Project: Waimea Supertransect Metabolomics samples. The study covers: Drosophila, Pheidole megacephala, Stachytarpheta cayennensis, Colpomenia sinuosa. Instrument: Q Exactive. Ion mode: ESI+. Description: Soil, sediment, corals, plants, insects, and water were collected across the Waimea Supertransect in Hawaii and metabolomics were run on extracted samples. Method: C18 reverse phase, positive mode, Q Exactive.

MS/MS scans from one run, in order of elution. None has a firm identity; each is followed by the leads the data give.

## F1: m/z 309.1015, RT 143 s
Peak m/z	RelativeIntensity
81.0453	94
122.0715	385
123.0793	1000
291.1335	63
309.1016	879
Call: Best ion formula, uncertain: C13H17N4O3S+. Estimated probability 0.66.
Peaks: 309.1016 C13H17N4O3S+ precursor | 123.0793 C6H9N3+• | 122.0715 C6H8N3+ | 81.0453 C4H5N2+
Structure candidates, most likely first: cycotiamine, CC(=C1CCOC(=O)S1)N(C=O)Cc1cnc(C)nc1N as [M+H]+ (30%) | Cc1ncc(C[n+]2csc(CCOC(=O)O)c2C)c(N)n1 as [M]+ (in silico) (6%) | something else (64%)

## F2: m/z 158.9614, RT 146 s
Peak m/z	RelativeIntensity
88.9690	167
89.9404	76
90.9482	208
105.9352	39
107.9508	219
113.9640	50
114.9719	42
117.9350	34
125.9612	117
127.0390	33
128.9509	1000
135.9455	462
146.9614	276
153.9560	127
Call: Reads as inorganic or metal-containing ion. Estimated probability 0.80.

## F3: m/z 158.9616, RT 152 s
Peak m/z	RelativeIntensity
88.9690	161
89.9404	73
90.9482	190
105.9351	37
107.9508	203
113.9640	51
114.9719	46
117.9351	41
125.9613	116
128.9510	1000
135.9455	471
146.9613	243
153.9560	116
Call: Reads as inorganic or metal-containing ion. Estimated probability 0.80.

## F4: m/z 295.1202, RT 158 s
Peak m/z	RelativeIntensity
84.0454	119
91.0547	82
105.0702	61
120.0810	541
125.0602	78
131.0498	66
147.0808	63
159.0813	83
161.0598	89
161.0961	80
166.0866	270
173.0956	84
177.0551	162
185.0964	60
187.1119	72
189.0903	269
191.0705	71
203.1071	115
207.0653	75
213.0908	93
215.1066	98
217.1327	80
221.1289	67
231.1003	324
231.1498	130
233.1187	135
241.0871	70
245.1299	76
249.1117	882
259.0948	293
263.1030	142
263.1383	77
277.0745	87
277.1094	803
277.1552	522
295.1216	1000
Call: Precursor loses H2O to 277.1094. Fragments with one fitting formula: 125.0602 C7H9O2+, 120.0810 C8H10N+, 105.0702 C8H9+, 91.0547 C7H7+, 84.0454 C4H6NO+. Often a marker: 120.0810 (phenylalanine immonium); isomers are possible.

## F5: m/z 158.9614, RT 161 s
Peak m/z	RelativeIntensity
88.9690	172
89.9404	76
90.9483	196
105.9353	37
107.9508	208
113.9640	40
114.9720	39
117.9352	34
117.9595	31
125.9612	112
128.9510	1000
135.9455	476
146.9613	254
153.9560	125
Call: Reads as inorganic or metal-containing ion. Estimated probability 0.80.

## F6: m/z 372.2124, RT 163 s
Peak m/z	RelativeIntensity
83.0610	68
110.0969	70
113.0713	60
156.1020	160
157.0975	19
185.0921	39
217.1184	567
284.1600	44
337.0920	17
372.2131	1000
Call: Fragments with one fitting formula: 113.0713 C5H9N2O+, 110.0969 C7H12N+, 83.0610 C4H7N2+. Tentative formulas, best first: C17H30N3O6+ (83% of fragment height).

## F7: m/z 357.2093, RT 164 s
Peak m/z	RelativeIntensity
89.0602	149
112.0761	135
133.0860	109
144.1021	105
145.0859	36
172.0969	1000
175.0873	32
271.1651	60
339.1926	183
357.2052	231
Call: Likely formula C15H32O9 ([M+H]+, ion C15H33O9+). Some main peaks are unassigned, so the spectrum may be mixed.

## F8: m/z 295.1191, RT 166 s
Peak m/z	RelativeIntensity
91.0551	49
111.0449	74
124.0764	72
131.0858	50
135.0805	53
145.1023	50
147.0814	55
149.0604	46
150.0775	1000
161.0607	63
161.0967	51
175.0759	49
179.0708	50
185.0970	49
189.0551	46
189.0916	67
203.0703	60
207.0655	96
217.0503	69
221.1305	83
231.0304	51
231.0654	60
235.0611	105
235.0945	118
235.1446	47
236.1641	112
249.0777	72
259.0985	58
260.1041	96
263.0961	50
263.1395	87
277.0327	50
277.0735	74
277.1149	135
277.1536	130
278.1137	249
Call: Best ion formula, uncertain: C15H19O6+. This scan alone may not settle the call.

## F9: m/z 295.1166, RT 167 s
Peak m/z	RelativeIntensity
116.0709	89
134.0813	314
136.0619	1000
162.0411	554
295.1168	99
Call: Likely formula C11H14N6O4 ([M+H]+, ion C11H15N6O4+). Estimated probability 0.87.
Peaks: 295.1168 C11H15N6O4+ precursor | 162.0411 C6H4N5O+ | 136.0619 C5H6N5+ | 134.0813 C5H12NO3+ | 116.0709 C5H10NO2+
Structure candidates for C11H14N6O4 [M+H]+, most likely first: NC(=O)Nc1ncnc2c1ncn2C1CC(O)C(CO)O1 (9%) | O=C(Nc1ncnc2nc[nH]c12)NC1COC(CO)C1O (in silico) (3%) | something else (88%)

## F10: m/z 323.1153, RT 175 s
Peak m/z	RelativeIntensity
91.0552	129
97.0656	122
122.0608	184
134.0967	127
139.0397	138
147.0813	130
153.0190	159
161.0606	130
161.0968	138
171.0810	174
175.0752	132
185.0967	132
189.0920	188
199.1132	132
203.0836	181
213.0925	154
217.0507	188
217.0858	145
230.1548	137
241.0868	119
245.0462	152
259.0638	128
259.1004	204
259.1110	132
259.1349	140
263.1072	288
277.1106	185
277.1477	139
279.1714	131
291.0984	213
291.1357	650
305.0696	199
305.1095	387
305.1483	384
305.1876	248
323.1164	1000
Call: Precursor loses CH2O2 to 277.1106, CH2O2 + H2O to 259.1004. Fragments with one fitting formula: 139.0397 C7H7O3+, 134.0967 C9H12N+, 122.0608 C7H8NO+, 97.0656 C6H9O+, 91.0552 C7H7+. Often a marker: 91.0552 (benzyl or tropylium); isomers are possible.

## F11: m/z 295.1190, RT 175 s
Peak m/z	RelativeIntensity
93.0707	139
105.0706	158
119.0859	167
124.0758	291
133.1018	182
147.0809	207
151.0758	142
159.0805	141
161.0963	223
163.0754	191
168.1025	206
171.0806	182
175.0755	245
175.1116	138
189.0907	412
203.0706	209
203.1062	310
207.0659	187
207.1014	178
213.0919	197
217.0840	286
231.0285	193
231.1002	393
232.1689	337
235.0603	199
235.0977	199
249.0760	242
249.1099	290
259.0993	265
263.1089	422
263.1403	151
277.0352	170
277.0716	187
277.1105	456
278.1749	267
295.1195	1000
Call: Best ion formula, uncertain: C15H19O6+. Estimated probability 0.75.
Peaks: 295.1195 C15H19O6+ precursor | 249.0760 C13H13O5+ | 235.0977 C13H15O4+ | 235.0603 C12H11O5+ | 213.0919 C14H13O2+ | 207.1014 C12H15O3+ | 207.0659 C11H11O4+ | 203.1062 C13H15O2+ | 203.0706 C12H11O3+ | 189.0907 C12H13O2+ | 175.1116 C12H15O+ | 175.0755 C11H11O2+ | 171.0806 C12H11O+ | 163.0754 C10H11O2+ | 161.0963 C11H13O+ | 159.0805 C11H11O+ | 151.0758 C9H11O2+ | 147.0809 C10H11O+ | 133.1018 C10H13+ | 119.0859 C9H11+ | 105.0706 C8H9+ | 93.0707 C7H9+

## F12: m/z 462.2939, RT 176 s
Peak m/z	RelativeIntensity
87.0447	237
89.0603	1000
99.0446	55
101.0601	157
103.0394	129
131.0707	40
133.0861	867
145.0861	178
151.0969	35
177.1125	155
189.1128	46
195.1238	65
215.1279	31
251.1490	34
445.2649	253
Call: [M+NH4]+ of C19H40O11; a weak lead is OCCOCCOCCOCCOCCOCCOCCOCCOCCOCO or something close to it. Estimated probability 0.50.
Peaks: 445.2649 C19H41O11+ | 195.1238 C8H19O5+ | 189.1128 C9H17O4+ | 177.1125 C8H17O4+ | 145.0861 C7H13O3+ | 133.0861 C6H13O3+ | 103.0394 C4H7O3+ | 101.0601 C5H9O2+ | 99.0446 C5H7O2+ | 89.0603 C4H9O2+ | 87.0447 C4H7O2+
Structure candidates for C19H40O11 [M+NH4]+, most likely first: OCCOCCOCCOCCOCCOCCOCCOCCOCC(O)CO (in silico) (8%) | OCCOCCOCCOCCOCCOCCOCCOCCOCCOCO (3%) | something else (89%)

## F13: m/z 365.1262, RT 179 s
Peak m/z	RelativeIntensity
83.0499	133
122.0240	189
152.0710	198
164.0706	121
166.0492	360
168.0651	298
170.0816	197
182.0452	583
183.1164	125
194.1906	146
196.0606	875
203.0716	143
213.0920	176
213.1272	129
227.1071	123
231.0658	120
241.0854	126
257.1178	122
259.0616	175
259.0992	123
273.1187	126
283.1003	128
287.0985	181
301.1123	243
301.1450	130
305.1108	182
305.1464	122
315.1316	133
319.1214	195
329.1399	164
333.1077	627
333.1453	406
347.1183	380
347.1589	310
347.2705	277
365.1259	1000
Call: Best ion formula, uncertain: C18H22ClN2O4+. This scan alone may not settle the call. Estimated probability 0.73.
Peaks: 365.1259 C18H22ClN2O4+ precursor | 347.1183 C18H20ClN2O3+ | 319.1214 C17H20ClN2O2+ | 301.1450 C18H21O4+ | 301.1123 C17H18ClN2O+ | 283.1003 C17H16ClN2+ | 259.0992 C15H16ClN2+ | 259.0616 C11H14ClNO4+• | 257.1178 C16H17O3+ | 241.0854 C15H13O3+ | 231.0658 C13H11O4+ | 227.1071 C15H15O2+ | 213.1272 C15H17O+ | 213.0920 C14H13O2+ | 203.0716 C12H11O3+ | 196.0606 C9H10NO4+ | 183.1164 C14H15+ | 182.0452 C8H8NO4+ | 170.0816 C8H12NO3+ | 168.0651 C8H10NO3+ | 164.0706 C9H10NO2+ | 152.0710 C8H10NO2+ | 122.0240 C6H4NO2+ | 83.0499 C5H7O+
Structure candidates for C18H21ClN2O4 [M+H]+, most likely first: COCC1CCCN1C(=O)c1onc(-c2ccc(Cl)cc2)c1C(C)O (24%) | COCC1CCCN1C(=O)c1c(-c2ccc(Cl)cc2)noc1C(C)O (18%) | something else (58%)

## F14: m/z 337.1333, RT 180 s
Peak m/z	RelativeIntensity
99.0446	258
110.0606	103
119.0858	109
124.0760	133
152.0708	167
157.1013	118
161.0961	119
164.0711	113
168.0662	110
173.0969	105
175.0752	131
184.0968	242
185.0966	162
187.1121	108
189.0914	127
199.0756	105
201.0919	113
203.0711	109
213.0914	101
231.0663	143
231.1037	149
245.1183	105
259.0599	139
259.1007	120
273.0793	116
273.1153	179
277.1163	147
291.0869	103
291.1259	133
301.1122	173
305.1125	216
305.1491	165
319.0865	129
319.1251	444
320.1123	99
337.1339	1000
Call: Reads as calcium adduct ion (CaC11H27N3O4S+). Estimated probability 0.64.

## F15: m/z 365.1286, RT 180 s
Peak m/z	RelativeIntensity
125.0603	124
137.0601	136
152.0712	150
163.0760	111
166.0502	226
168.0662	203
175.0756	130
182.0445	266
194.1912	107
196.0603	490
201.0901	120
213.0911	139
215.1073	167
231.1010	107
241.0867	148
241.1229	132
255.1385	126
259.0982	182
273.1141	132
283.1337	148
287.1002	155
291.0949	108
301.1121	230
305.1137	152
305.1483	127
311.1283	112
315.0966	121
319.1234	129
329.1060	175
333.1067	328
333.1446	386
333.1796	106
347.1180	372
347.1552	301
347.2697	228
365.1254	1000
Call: Precursor loses H2O to 347.1180, CH2O2 to 319.1234. Fragments with one fitting formula: 168.0662 C8H10NO3+, 152.0712 C8H10NO2+, 125.0603 C7H9O2+.

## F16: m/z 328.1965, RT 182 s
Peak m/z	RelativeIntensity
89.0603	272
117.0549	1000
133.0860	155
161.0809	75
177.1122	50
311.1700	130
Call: [M+NH4]+ of C13H26O8, probably COC(=O)COCCOCCOCCOCCOCCO. Estimated probability 0.73.
Peaks: 311.1700 C13H27O8+ | 177.1122 C8H17O4+ from *CCOCCOCCOCCO | 161.0809 C7H13O4+ | 133.0860 C6H13O3+ from *CCOCCOCCO | 117.0549 C5H9O3+ | 89.0603 C4H9O2+ from *CCOCCO
Structure candidates for C13H26O8 [M+NH4]+, most likely first: COC(=O)COCCOCCOCCOCCOCCO (73%) | something else (27%)
